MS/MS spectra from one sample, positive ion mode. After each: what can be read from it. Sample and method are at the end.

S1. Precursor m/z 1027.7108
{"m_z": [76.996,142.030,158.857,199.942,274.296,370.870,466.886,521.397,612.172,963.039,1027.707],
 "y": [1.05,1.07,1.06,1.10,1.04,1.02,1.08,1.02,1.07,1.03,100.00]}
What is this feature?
Best ion formula, uncertain: C51H104NaO18+. This ion alone may not settle the call. RT = 10.3 min

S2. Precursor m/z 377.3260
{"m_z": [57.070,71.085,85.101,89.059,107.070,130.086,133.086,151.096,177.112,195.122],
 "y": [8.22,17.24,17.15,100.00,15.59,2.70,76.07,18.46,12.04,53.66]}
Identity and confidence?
[M+H]+ of C21H44O5; a weak lead is 2-[2-[2-(2-tridecoxyethoxy)ethoxy]ethoxy]ethanol, CCCCCCCCCCCCCOCCOCCOCCOCCO or something close to it. Class: Organooxygen compounds. RT = 10.4 min.
Chance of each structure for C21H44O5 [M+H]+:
- 0.61 2-[2-[2-(2-tridecoxyethoxy)ethoxy]ethoxy]ethanol, CCCCCCCCCCCCCOCCOCCOCCOCCO
- 0.39 something else
Peak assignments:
- 195.122 C8H19O5+
- 151.096 C6H15O4+
- 107.070 C4H11O3+
- 85.101 C6H13+
- 71.085 C5H11+
- 57.070 C4H9+

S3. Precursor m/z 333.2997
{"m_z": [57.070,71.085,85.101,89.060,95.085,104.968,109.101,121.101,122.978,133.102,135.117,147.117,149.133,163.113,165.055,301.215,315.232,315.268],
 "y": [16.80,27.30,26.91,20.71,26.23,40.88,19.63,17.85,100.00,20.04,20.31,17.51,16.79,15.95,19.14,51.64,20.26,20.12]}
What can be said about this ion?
The ion is C19H41O4+. This scan alone may not settle the call. RT = 10.5 min

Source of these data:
Source given for the study: environmental samples
MS platform: LTQ Orbitrap Elite
This injection: method: LC-MS/MS positive mode, LTQ Orbitrap Elite; site: Border Field; latitude and longitude as deposited: 32.54 N, 117.13 W; setting: surf zone; material: seawater or river water; extract: PPL solid-phase extraction
Data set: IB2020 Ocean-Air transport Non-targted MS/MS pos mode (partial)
